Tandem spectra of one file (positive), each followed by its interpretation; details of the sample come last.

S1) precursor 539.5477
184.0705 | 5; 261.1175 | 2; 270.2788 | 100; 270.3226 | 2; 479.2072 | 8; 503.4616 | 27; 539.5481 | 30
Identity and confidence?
Possibly a dimer of the ion at 270.2788. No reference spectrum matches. Formula candidates: C34H71N2O2+ (score 0.19, explains 43%). Retention time: 2.6 min.

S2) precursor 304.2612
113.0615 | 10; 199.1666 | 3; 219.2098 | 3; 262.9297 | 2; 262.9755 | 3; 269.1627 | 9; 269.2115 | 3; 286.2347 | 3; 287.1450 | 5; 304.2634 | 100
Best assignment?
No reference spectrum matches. No formula scored well. Retention time: 2.3 min.

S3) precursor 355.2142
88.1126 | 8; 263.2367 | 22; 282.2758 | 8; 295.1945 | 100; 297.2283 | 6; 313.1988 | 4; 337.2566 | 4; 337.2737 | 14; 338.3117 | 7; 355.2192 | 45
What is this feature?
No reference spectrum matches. No formula scored well. Losses from the precursor: C2H4O2 to 295.1945. Fragments with one fitting formula: 88.1126 C5H14N+. Retention time: 2.3 min.

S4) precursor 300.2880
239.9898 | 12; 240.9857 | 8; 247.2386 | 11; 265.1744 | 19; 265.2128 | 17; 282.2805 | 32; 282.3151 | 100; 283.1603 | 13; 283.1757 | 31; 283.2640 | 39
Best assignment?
Tentative composition C18H38NO2+. Retention time: 2.5 min.

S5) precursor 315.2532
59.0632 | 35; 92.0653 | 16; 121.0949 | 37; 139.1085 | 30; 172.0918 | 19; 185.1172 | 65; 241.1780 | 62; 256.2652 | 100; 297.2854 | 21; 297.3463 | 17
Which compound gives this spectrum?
Ion formula C18H35O4+; adduct and structure open. This scan alone may not settle the call. Retention time: 2.4 min.

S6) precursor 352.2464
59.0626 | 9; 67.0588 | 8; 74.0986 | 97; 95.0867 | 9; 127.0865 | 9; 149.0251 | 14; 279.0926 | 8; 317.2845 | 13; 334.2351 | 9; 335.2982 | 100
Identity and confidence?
Ion formula C20H34NO4+; adduct and structure open. This scan alone may not settle the call. Retention time: 2.4 min.

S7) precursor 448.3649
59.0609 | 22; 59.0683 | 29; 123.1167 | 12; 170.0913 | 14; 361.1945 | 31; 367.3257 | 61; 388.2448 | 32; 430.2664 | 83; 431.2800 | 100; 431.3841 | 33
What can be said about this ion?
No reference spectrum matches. No formula scored well. Fragments with one fitting formula: 123.1167 C9H15+, 59.0609 C2H7N2+. Retention time: 2.4 min.

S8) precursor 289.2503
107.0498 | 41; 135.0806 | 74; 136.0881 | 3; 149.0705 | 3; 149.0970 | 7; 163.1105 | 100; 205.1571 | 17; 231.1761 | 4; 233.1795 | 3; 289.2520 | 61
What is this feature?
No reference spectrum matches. No formula scored well. Retention time: 2.5 min.

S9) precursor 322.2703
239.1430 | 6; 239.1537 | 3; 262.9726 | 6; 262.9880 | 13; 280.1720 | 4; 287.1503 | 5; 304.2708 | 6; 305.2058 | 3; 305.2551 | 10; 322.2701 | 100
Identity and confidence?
Ion formula C18H37NNaO2+; adduct and structure open. This ion alone may not settle the call. Retention time: 2.4 min.

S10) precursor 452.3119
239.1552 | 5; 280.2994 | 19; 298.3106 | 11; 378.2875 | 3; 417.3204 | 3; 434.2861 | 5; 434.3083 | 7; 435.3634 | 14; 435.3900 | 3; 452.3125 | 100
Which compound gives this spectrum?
Tentative composition C22H47NO6P+. Retention time: 2.4 min.
Fragment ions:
  m/z 280.2994 C19H38N+
  m/z 298.3106 C19H40NO+
  m/z 452.3125 C22H47NO6P+ precursor

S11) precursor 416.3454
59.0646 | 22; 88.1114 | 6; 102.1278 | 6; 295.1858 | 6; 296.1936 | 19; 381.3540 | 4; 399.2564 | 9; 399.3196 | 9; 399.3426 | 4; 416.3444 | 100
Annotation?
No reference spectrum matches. No formula scored well. Losses from the precursor: NH3 to 399.3196. Fragments with one fitting formula: 102.1278 C6H16N+, 88.1114 C5H14N+. Retention time: 2.3 min.

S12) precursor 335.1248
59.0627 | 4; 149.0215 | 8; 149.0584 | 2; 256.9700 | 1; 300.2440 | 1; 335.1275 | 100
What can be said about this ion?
Tentative composition C19H20NaO4+. Retention time: 2.3 min.
Fragment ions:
  m/z 149.0215 C6H6NaO3+
  m/z 335.1275 C19H20NaO4+ precursor

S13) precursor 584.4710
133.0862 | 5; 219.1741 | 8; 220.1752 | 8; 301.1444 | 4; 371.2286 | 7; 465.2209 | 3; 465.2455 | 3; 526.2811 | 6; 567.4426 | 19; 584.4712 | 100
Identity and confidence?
Tentative composition C30H66NO9+. Retention time: 2.5 min.

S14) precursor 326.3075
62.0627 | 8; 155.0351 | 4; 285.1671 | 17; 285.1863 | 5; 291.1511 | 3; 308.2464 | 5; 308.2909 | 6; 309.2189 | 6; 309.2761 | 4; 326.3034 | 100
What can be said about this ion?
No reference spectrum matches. No formula scored well. Retention time: 2.5 min.

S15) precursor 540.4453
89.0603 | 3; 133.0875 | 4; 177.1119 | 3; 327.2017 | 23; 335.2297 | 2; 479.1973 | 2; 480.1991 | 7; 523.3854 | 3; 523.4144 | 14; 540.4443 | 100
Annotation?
Tentatively CCCCCCCCCCCCCCOCCOCCOCCOCCOCCOCCOCCO or a related isomer (C28H58O8, [M+NH4]+). Class: Organooxygen compounds. This scan alone may not settle the call. Retention time: 2.5 min.
Possible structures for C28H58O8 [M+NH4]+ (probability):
  CCCCCCCCCCCCCCOCCOCCOCCOCCOCCOCCOCCO: 56%
  other: 44%
Fragment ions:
  m/z 327.2017 C14H31O8+
  m/z 540.4443 C28H62NO8+ precursor

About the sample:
Organism: Mus musculus
This injection: treatment: high-fat diet plus streptozotocin; time: 16 weeks of age; strain: C57BL/6; material: dorsal root ganglia
Title: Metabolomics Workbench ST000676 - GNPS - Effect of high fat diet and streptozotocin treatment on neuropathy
